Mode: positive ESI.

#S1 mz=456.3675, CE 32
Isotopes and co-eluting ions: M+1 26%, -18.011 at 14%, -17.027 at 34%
- 55.054 (58) C4H7+
- 57.070 (184) C4H9+
- 67.054 (65) C5H7+
- 69.070 (130) C5H9+
- 71.085 (151) C5H11+
- 81.070 (157) C6H9+
- 83.049 (102) C5H7O+
- 83.085 (116) C6H11+
- 85.028 (56) C4H5O2+
- 85.101 (92) C6H13+
- 95.049 (104) C6H7O+
- 95.085 (190) C7H11+
- 97.065 (91) C6H9O+
- 97.101 (86) C7H13+
- 99.044 (44) C5H7O2+
- 109.065 (146) C7H9O+
- 109.101 (122) C8H13+
- 111.117 (55) C8H15+
- 113.059 (47) C6H9O2+
- 123.042 (49)
- 123.080 (293)
- 123.117 (68)
- 125.060 (85) C7H9O2+
- 139.074 (42) C8H11O2+
- 151.075 (1000) C9H11O2+
- 165.090 (64) C10H13O2+
- 169.086 (53) C9H13O3+
- 183.064 (54) C9H11O4+
- 183.101 (111) C10H15O3+
- 239.237 (84) C16H31O+
- 339.289 (42) C21H39O3+ loss of C5H11NO2
Annotation: Ion formula probably C26H50NO5+. Estimated probability 0.50. tR 7.1 min.

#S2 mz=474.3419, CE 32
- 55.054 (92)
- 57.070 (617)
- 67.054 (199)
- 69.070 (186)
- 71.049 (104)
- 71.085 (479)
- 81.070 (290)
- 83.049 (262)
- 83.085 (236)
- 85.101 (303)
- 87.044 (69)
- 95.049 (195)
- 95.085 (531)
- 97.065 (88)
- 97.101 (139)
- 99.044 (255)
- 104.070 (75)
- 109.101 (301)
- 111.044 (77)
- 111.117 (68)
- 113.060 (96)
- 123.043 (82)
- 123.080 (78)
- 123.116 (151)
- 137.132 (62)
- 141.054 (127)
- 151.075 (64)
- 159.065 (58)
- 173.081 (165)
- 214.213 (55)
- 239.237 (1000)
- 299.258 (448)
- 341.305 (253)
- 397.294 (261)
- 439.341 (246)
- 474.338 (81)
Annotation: Ranked ion formulas (unconfirmed): C25H48NO7+ (score 0.60, explains 95%). Under C25H48NO7+: fragments: 397.294 C23H41O5+, 341.305 C21H41O3+, 299.258 C18H35O3+, 239.237 C16H31O+, 173.081 C8H13O4+, 159.065 C7H11O4+, 151.075 C9H11O2+, 141.054 C7H9O3+, 137.132 C10H17+, 123.043 C7H7O2+, 113.060 C6H9O2+, 111.117 C8H15+, 111.044 C6H7O2+, 109.101 C8H13+, 104.070 C4H10NO2+, 99.044 C5H7O2+, 97.101 C7H13+, 97.065 C6H9O+, 95.085 C7H11+, 95.049 C6H7O+, 87.044 C4H7O2+, 85.101 C6H13+, 83.085 C6H11+, 83.049 C5H7O+, 81.070 C6H9+, 71.085 C5H11+, 71.049 C4H7O+, 69.070 C5H9+, 67.054 C5H7+, 57.070 C4H9+, 55.054 C4H7+. The spectrum may be mixed. tR 7.2 min.

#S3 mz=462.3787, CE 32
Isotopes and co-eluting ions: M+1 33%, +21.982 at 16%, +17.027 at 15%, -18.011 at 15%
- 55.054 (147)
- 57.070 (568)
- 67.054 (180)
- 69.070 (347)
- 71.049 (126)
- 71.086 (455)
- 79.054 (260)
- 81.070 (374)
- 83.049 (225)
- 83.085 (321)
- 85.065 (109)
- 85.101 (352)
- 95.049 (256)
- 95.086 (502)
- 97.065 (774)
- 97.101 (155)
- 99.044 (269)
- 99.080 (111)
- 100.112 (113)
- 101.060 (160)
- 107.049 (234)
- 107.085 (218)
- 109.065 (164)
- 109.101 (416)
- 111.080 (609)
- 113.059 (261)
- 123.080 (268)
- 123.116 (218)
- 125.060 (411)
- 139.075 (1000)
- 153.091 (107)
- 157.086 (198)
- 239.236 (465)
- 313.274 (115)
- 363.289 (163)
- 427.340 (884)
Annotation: Ranked ion formulas (unconfirmed): C25H52NO6+ (score 0.79, explains 100%). Under C25H52NO6+: peaks explained: 427.340 C25H47O5+, 363.289 C23H39O3+, 313.274 C19H37O3+, 239.236 C16H31O+, 157.086 C8H13O3+, 153.091 C9H13O2+, 139.075 C8H11O2+, 125.060 C7H9O2+, 113.059 C6H9O2+, 111.080 C7H11O+, 109.101 C8H13+, 109.065 C7H9O+, 107.085 C8H11+, 107.049 C7H7O+, 101.060 C5H9O2+, 99.080 C6H11O+, 99.044 C5H7O2+, 97.101 C7H13+, 97.065 C6H9O+, 95.086 C7H11+, 95.049 C6H7O+, 85.101 C6H13+, 85.065 C5H9O+, 83.085 C6H11+, 83.049 C5H7O+, 81.070 C6H9+, 79.054 C6H7+, 71.086 C5H11+, 71.049 C4H7O+, 69.070 C5H9+, 67.054 C5H7+, 57.070 C4H9+, 55.054 C4H7+. Mass differences fit H2O + NH3 to 427.340. tR 7.2 min.

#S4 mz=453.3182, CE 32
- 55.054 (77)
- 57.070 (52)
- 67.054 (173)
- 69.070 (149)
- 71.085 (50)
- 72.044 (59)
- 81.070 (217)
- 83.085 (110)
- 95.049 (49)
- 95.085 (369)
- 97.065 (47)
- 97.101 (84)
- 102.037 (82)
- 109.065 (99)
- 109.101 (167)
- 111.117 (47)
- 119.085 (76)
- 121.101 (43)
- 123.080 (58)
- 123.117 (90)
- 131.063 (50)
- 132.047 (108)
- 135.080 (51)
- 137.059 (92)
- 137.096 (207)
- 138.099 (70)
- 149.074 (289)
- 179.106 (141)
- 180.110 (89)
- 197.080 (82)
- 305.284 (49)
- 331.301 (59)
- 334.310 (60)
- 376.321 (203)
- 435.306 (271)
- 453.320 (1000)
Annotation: Mass differences fit H2O to 435.306. By mass alone: 119.085 C9H11+, 111.117 C8H15+, 109.101 C8H13+, 97.101 C7H13+, 95.085 C7H11+, 83.085 C6H11+, 81.070 C6H9+, 72.044 C3H6NO+, 71.085 C5H11+, 69.070 C5H9+, 67.054 C5H7+, 57.070 C4H9+, 55.054 C4H7+. The spectrum may be mixed. tR 7.1 min.

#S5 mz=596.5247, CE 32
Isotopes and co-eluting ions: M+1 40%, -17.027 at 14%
- 55.054 (108) C4H7+
- 57.070 (171) C4H9+
- 67.054 (136) C5H7+
- 69.070 (343) C5H9+
- 71.085 (110) C5H11+
- 81.070 (215) C6H9+
- 83.085 (230) C6H11+
- 85.101 (80) C6H13+
- 93.070 (72) C7H9+
- 95.049 (65) C6H7O+
- 95.085 (347) C7H11+
- 97.065 (81) C6H9O+
- 97.101 (174) C7H13+
- 107.085 (123) C8H11+
- 109.065 (111) C7H9O+
- 109.101 (1000) C8H13+
- 111.117 (117) C8H15+
- 119.085 (68) C9H11+
- 121.101 (136)
- 123.080 (156)
- 123.117 (328)
- 125.096 (63) C8H13O+
- 125.132 (63) C9H17+
- 127.111 (301) C8H15O+
- 135.080 (87) C9H11O+
- 135.116 (77) C10H15+
- 137.096 (81) C9H13O+
- 137.132 (126) C10H17+
- 151.075 (98) C9H11O2+
- 151.148 (99) C11H19+
- 155.107 (68) C9H15O2+
- 515.481 (81) C35H63O2+ loss of CH7NO3
- 533.495 (96) C35H65O3+ loss of CH5NO2
- 543.476 (284) C36H63O3+ loss of 2 H2O + NH3
- 561.488 (408) C36H65O4+ loss of H2O + NH3
- 579.499 (405) C36H67O5+ loss of NH3
Annotation: Ion formula probably C36H70NO5+. This spectrum alone may not be enough to confirm it. Estimated probability 0.75. tR 7.1 min.

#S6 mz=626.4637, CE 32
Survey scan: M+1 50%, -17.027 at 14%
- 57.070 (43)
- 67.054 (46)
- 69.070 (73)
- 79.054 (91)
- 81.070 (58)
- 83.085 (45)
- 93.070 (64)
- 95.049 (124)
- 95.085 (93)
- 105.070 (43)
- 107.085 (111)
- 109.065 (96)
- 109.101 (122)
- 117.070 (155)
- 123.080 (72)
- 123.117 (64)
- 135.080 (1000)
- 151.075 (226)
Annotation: Ranked ion formulas (unconfirmed): C35H64NO8+ (score 0.56, explains 100%). Under C35H64NO8+: peaks explained: 151.075 C9H11O2+, 135.080 C9H11O+, 117.070 C9H9+, 109.101 C8H13+, 109.065 C7H9O+, 107.085 C8H11+, 105.070 C8H9+, 95.085 C7H11+, 95.049 C6H7O+, 93.070 C7H9+, 83.085 C6H11+, 81.070 C6H9+, 79.054 C6H7+, 69.070 C5H9+, 67.054 C5H7+, 57.070 C4H9+. tR 7.2 min.

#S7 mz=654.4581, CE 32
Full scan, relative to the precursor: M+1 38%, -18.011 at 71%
- 55.054 (134) C4H7+
- 57.070 (220) C4H9+
- 67.054 (199) C5H7+
- 69.070 (335) C5H9+
- 71.085 (175) C5H11+
- 79.054 (99) C6H7+
- 81.070 (383) C6H9+
- 83.049 (188) C5H7O+
- 83.085 (196) C6H11+
- 85.065 (87) C5H9O+
- 85.101 (91) C6H13+
- 93.070 (120) C7H9+
- 95.049 (315) C6H7O+
- 95.085 (362) C7H11+
- 97.065 (137) C6H9O+
- 97.101 (111) C7H13+
- 99.044 (100) C5H7O2+
- 99.080 (127) C6H11O+
- 105.070 (80) C8H9+
- 107.085 (155) C8H11+
- 109.065 (314) C7H9O+
- 109.101 (1000) C8H13+
- 111.044 (135) C6H7O2+
- 119.085 (104) C9H11+
- 121.101 (154)
- 123.080 (185)
- 123.117 (262)
- 125.059 (110) C7H9O2+
- 127.111 (254) C8H15O+
- 135.080 (294) C9H11O+
- 137.096 (120) C9H13O+
- 151.075 (193) C9H11O2+
- 239.237 (109) C16H31O+
- 363.178 (174)
- 619.538 (101)
- 654.455 (97) C36H64NO9+ precursor
Annotation: Ion formula probably C36H64NO9+. Estimated probability 0.53. tR 7.1 min.

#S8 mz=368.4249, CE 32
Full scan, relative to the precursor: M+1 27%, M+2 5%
- 57.070 (29) C4H9+
- 58.065 (6) C3H8N+
- 60.081 (92) C3H10N+
- 67.054 (6)
- 69.070 (9) C5H9+
- 71.085 (16) C5H11+
- 81.070 (16)
- 83.085 (9) C6H11+
- 85.101 (9) C6H13+
- 92.102 (9)
- 92.109 (6)
- 95.085 (12)
- 97.101 (5) C7H13+
- 109.101 (8)
- 123.080 (5)
- 133.101 (6)
- 145.101 (8)
- 146.104 (6)
- 147.117 (6)
- 159.117 (8)
- 322.310 (9)
- 368.424 (1000) C25H54N+ precursor
Annotation: [M]+ of C25H54N; a weak lead is docosyl(trimethyl)azanium, CCCCCCCCCCCCCCCCCCCCCC[N+](C)(C)C or something close to it. Class: Organonitrogen compounds. Estimated probability 0.62. tR 7.2 min.
Possible structures for C25H54N [M]+ (probability): docosyl(trimethyl)azanium, CCCCCCCCCCCCCCCCCCCCCC[N+](C)(C)C (0.62); other (0.38)

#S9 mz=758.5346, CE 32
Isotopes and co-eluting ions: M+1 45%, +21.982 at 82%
- 60.081 (46) C3H10N+
- 86.096 (182) C5H12N+
- 125.000 (110) C2H6O4P+
- 184.073 (1000) C5H15NO4P+
- 740.523 (255) C41H75NO8P+ loss of H2O
Annotation: Ion formula probably C41H77NO9P+. Estimated probability 0.68. tR 7.1 min.

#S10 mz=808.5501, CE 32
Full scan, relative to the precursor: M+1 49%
- 67.054 (124) C5H7+
- 69.070 (71) C5H9+
- 71.085 (46) C5H11+
- 81.070 (154) C6H9+
- 86.096 (161) C5H12N+
- 93.070 (64) C7H9+
- 95.085 (126) C7H11+
- 105.070 (41) C8H9+
- 107.085 (65) C8H11+
- 109.101 (62) C8H13+
- 119.085 (63) C9H11+
- 121.101 (40)
- 123.080 (46)
- 125.000 (76) C2H6O4P+
- 133.101 (57) C10H13+
- 147.117 (41) C11H15+
- 175.148 (120) C13H19+
- 179.142 (65) C12H19O+
- 184.073 (819) C5H15NO4P+
- 205.158 (45) C14H21O+
- 289.216 (65) C19H29O2+
- 331.263 (273) C22H35O2+
- 387.289 (350) C25H39O3+
- 667.530 (1000) C43H71O5+ loss of C2H8NO4P
- 668.533 (62)
- 790.540 (157) C45H77NO8P+ loss of H2O
- 808.550 (385) C45H79NO9P+ precursor
Annotation: Ion formula probably C45H79NO9P+. Class: Glycerophospholipids. Estimated probability 0.80. tR 7.1 min.

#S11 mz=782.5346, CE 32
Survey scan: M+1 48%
- 69.070 (47) C5H9+
- 81.070 (49) C6H9+
- 86.096 (210) C5H12N+
- 95.085 (44) C7H11+
- 125.000 (113) C2H6O4P+
- 147.117 (51) C11H15+
- 184.073 (1000) C5H15NO4P+
- 303.231 (88) C20H31O2+
- 359.257 (112) C23H35O3+
- 641.514 (370) C41H69O5+ loss of C2H8NO4P
- 764.522 (211) C43H75NO8P+ loss of H2O
- 782.534 (152) C43H77NO9P+ precursor
Annotation: Ion formula probably C43H77NO9P+. Class: Glycerophospholipids. This scan alone may not settle the call. Estimated probability 0.84. tR 7.1 min.

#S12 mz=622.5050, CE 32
- 57.070 (86) C4H9+
- 67.054 (141) C5H7+
- 69.070 (108) C5H9+
- 71.086 (47) C5H11+
- 81.070 (112) C6H9+
- 83.049 (68) C5H7O+
- 83.085 (53) C6H11+
- 85.065 (51) C5H9O+
- 93.070 (51) C7H9+
- 95.049 (162) C6H7O+
- 95.085 (140) C7H11+
- 97.065 (58) C6H9O+
- 107.085 (64) C8H11+
- 109.065 (65) C7H9O+
- 109.101 (1000) C8H13+
- 111.044 (40) C6H7O2+
- 119.085 (56) C9H11+
- 121.101 (70)
- 123.080 (56)
- 123.117 (93)
- 125.060 (53) C7H9O2+
- 127.111 (255) C8H15O+
- 135.080 (154) C9H11O+
- 137.096 (56) C9H13O+
- 145.101 (118) C11H13+
- 163.112 (45) C11H15O+
- 165.091 (47) C10H13O2+
- 177.127 (54) C12H17O+
- 184.073 (71)
- 221.153 (83) C14H21O2+
- 239.237 (68) C16H31O+
- 299.200 (78) C20H27O2+
- 317.211 (84) C20H29O3+
- 331.190 (74) C20H27O4+
Annotation: Ion formula probably C37H68NO6+. This ion alone may not settle the call. Estimated probability 0.84. The spectrum may be mixed. tR 7.1 min.

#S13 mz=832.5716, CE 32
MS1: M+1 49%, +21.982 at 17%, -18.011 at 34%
- 60.081 (45) C3H10N+
- 86.096 (207) C5H12N+
- 125.000 (122) C2H6O4P+
- 184.073 (1000) C5H15NO4P+
- 832.571 (371) C44H83NO11P+ precursor
Annotation: Ion formula probably C44H83NO11P+. Class: Glycerophospholipids. Estimated probability 0.72. tR 7.2 min.

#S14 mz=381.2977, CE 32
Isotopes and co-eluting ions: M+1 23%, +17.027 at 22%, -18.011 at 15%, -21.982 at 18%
- 55.054 (18) C4H7+
- 57.070 (59) C4H9+
- 67.054 (15) C5H7+
- 69.070 (49) C5H9+
- 71.086 (52) C5H11+
- 81.070 (44) C6H9+
- 83.049 (23) C5H7O+
- 83.085 (40) C6H11+
- 85.101 (27) C6H13+
- 95.049 (39) C6H7O+
- 95.086 (57) C7H11+
- 97.065 (52) C6H9O+
- 97.101 (27) C7H13+
- 99.044 (13) C5H7O2+
- 107.086 (12) C8H11+
- 109.101 (61) C8H13+
- 111.044 (17) C6H7O2+
- 111.080 (16) C7H11O+
- 111.117 (16) C8H15+
- 121.101 (29)
- 123.080 (25)
- 123.117 (35)
- 125.060 (50) C7H9O2+
- 137.096 (14) C9H13O+
- 137.131 (12) C10H17+
- 151.148 (15) C11H19+
- 179.105 (14) C9H16NaO2+
- 209.078 (30)
- 239.236 (41) C16H31O+ loss of C5H11NaO3
- 267.120 (20)
- 293.136 (15)
- 293.172 (18)
- 300.990 (29)
- 363.284 (13)
- 363.324 (29)
- 381.297 (1000) C21H42NaO4+ precursor
Annotation: Ion formula probably C21H42NaO4+. This spectrum alone may not be enough to confirm it. Estimated probability 0.56. tR 7.1 min.

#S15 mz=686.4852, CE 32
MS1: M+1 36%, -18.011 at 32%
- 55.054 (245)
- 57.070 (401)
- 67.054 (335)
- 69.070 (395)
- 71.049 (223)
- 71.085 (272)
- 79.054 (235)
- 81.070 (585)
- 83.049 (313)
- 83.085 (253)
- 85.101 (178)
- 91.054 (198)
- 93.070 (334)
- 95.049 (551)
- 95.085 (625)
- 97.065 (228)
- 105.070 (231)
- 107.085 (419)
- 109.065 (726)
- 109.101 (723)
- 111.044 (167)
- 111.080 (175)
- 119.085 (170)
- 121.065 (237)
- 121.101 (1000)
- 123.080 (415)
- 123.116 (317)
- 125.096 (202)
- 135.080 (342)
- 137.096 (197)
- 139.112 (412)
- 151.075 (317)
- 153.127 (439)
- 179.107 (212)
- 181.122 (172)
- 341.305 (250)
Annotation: Ranked ion formulas (unconfirmed): C37H68NO10+ (score 0.39, explains 100%). By mass alone: 119.085 C9H11+, 109.101 C8H13+, 107.085 C8H11+, 105.070 C8H9+, 95.085 C7H11+, 93.070 C7H9+, 91.054 C7H7+, 85.101 C6H13+, 83.085 C6H11+, 81.070 C6H9+, 79.054 C6H7+, 71.085 C5H11+, 69.070 C5H9+, 67.054 C5H7+, 57.070 C4H9+, 55.054 C4H7+. tR 7.2 min.

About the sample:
Sample origin: Mus musculus
MS platform: Thermo Q Exactive HF hybrid Orbitrap
Medium: standard chow diet
Material: liver
Dataset: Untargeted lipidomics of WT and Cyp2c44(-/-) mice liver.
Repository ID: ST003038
